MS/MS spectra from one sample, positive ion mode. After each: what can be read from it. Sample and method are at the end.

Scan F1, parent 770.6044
- +++, >25%: 146.9822 [C2H5NaO4P+] 565.5569 [C37H73O3+] 711.5317 [C39H77NaO7P+ (loss of C3H9N)] 770.6053 [C42H86NNaO7P+ precursor]
- ++, 5-25%: 587.5389
- +, <5%: 711.7157 712.5349
Annotation?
Ion C42H86NNaO7P+, likely [M+Na]+ of C42H86NO7P; structure open. Likely class: Glycerophospholipids. Observed at 22.9 min.

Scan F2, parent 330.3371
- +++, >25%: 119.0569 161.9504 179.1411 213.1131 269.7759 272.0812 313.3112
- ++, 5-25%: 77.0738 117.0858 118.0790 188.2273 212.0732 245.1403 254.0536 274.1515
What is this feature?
The ion is C20H44NO2+. Some main peaks are unassigned, so the spectrum may be mixed. Observed at 23.2 min.

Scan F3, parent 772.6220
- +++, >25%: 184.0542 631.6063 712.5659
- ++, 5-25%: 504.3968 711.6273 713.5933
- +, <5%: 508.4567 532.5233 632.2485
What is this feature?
Tentative composition C44H87NO7P+. Some main peaks are unassigned, so the spectrum may be mixed. Observed at 22.9 min.

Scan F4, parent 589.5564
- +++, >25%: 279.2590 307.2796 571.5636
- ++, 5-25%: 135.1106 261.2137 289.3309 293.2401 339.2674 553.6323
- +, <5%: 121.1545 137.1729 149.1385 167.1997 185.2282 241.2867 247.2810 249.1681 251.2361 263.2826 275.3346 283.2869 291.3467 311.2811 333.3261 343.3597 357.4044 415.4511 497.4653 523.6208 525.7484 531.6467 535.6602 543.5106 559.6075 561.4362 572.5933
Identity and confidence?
Tentative composition C39H73O3+. A better scan would help confirm this. Some main peaks are unassigned, so the spectrum may be mixed. Observed at 23.1 min.

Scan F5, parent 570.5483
- +++, >25%: 95.0857 [C7H11+] 570.5486 [C35H72NO4+ precursor]
- ++, 5-25%: 97.1018 [C7H13+] 109.1014 [C8H13+] 111.1174 [C8H15+] 121.1014 [C9H13+] 123.1171 [C9H15+] 135.1172 [C10H15+] 149.1329 [C11H17+] 225.2219 [C15H29O+] 254.2867 272.2971
- +, <5%: 93.0701 [C7H9+] 96.0921 98.1047 99.0807 [C6H11O+] 102.1329 103.1391 107.0857 [C8H11+] 110.1078 111.0806 [C7H11O+] 114.1325 115.1388 118.1610 125.0965 125.1328 [C9H17+] 136.1232 137.1328 [C10H17+] 139.1121 [C9H15O+] 151.1485 [C11H19+] 153.1278 [C10H17O+] 158.1925 163.1486 [C12H19+] 172.2081 207.2112 [C15H27+] 299.2588 [C18H35O3+]
Identity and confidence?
Tentative composition C35H72NO4+. A better scan would help confirm this. Observed at 22.8 min.

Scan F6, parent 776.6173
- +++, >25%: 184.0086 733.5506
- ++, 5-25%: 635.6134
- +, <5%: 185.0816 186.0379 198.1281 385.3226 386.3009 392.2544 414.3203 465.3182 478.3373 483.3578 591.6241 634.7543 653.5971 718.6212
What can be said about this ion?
Tentative composition C43H87NO8P+. A better scan would help confirm this. Observed at 22.8 min.

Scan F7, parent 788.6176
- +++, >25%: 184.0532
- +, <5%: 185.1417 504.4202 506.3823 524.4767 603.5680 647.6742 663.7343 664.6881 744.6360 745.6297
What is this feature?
Probably PC 36:1, C44H86NO8P, as [M+H]+. A better scan would help confirm this. Observed at 22.8 min.

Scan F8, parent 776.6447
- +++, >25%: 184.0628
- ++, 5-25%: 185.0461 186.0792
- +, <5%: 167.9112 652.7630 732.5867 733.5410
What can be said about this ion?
Tentative composition C44H89NO7P+. The selected precursor is its M+2 isotope peak. Observed at 23.2 min.

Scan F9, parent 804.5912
- +++, >25%: 385.2753 [C25H37O3+] 420.3526
- ++, 5-25%: 184.0159 [C7H7NO3P+] 760.5993 [C46H83NO5P+ (loss of CO2)] 761.5484 [C45H78O7P+ (loss of C2H5N)] 786.6074
- +, <5%: 185.0432 322.3757 414.2975 662.5290 663.6985 680.6531 759.6990
Identity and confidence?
The ion is C47H83NO7P+. Likely class: Glycerophospholipids. A better scan would help confirm this. Observed at 22.9 min.

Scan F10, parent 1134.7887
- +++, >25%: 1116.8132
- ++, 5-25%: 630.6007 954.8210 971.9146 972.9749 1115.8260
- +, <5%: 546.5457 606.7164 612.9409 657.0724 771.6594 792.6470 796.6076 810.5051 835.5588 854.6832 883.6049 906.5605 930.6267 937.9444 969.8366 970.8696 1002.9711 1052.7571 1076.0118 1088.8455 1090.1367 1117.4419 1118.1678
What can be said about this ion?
Tentative composition C60H112NO18+. A better scan would help confirm this. Observed at 22.9 min.

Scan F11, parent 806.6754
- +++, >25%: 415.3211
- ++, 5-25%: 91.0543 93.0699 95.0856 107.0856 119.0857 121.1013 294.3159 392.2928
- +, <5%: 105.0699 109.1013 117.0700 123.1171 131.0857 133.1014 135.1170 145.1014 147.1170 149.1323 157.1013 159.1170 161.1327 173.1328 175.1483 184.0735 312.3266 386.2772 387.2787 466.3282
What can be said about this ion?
By mass alone: 121.1013 C9H13+, 119.0857 C9H11+, 107.0856 C8H11+, 95.0856 C7H11+, 93.0699 C7H9+, 91.0543 C7H7+. No confident formula. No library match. Observed at 23.0 min.

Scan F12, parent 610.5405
- +++, >25%: 368.3168 [C22H42NO3+]
- ++, 5-25%: 299.2489 312.3477 321.3564 346.4285 355.0668 356.0966
- +, <5%: 221.1498 271.3024 313.2891 337.3874 345.3632 347.2095 353.9724 367.3685 369.2898 411.3615 552.3289 553.5505 554.5170 559.3249 566.6995 576.4690 592.5240 593.5896
Best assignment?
Tentative composition C37H72NO5+. Observed at 23.0 min.

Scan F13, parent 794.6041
- +++, >25%: 146.9822 [C2H5NaO4P+] 735.5320 [C41H77NaO7P+ (loss of C3H9N)]
- ++, 5-25%: 95.0858 [C7H11+] 164.0088 [C2H8NNaO4P+] 279.2689 [C19H35O+] 307.3004 [C21H39O+] 589.5569 [C39H73O3+] 611.5389 631.5673 [C41H75O4+] 653.5493 794.6053 [C44H86NNaO7P+ precursor]
- +, <5%: 93.0701 97.0650 97.1014 107.0857 109.1014 [C8H13+] 111.1171 120.9664 121.1015 [C9H13+] 123.1171 135.1172 [C10H15+] 137.1331 149.1328 247.2426 265.2528 289.2899 751.5280
What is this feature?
Tentatively the lipid PC O-36:2 (C44H86NO7P, [M+Na]+). Observed at 22.9 min.

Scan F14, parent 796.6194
- +++, >25%: 146.9821 [C2H5NaO4P+] 591.5723 [C39H75O3+] 737.5470 [C41H79NaO7P+ (loss of C3H9N)]
- ++, 5-25%: 613.5551 736.5365 796.6132 [C44H88NNaO7P+ precursor]
- +, <5%: 95.0857 97.1013 99.1171 109.1015 111.1169 120.9663 164.0087 184.0737 293.2847 307.3004 308.3035 590.5609 612.5674 654.5531 655.5579
What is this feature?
Tentative composition C44H88NNaO7P+. Likely class: Glycerophospholipids. Observed at 23.0 min.

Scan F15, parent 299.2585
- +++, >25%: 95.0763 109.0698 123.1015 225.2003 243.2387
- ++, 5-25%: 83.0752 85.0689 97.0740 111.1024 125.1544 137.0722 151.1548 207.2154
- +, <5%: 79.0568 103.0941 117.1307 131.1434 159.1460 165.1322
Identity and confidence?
The ion is C18H35O3+. A better scan would help confirm this. Some main peaks are unassigned, so the spectrum may be mixed. Observed at 22.9 min.

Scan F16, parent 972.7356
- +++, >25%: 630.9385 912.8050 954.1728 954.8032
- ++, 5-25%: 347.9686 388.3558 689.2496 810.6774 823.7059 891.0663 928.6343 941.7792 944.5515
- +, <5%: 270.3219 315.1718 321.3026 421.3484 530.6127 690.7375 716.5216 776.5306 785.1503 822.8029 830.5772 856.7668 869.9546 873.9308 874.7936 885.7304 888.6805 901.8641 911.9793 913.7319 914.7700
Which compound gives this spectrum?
Tentative composition C54H102NO13+. A better scan would help confirm this. Observed at 23.2 min.

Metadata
Organism: Homo sapiens
Mass spectrometer: LTQ Orbitrap Velos
Preparation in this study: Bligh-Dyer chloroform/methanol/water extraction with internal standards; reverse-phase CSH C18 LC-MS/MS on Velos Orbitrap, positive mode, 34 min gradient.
Material: cells
Treatment: viral protein NSP2 plasmid
Strain: HEK293T
Time: 48 h
Dataset: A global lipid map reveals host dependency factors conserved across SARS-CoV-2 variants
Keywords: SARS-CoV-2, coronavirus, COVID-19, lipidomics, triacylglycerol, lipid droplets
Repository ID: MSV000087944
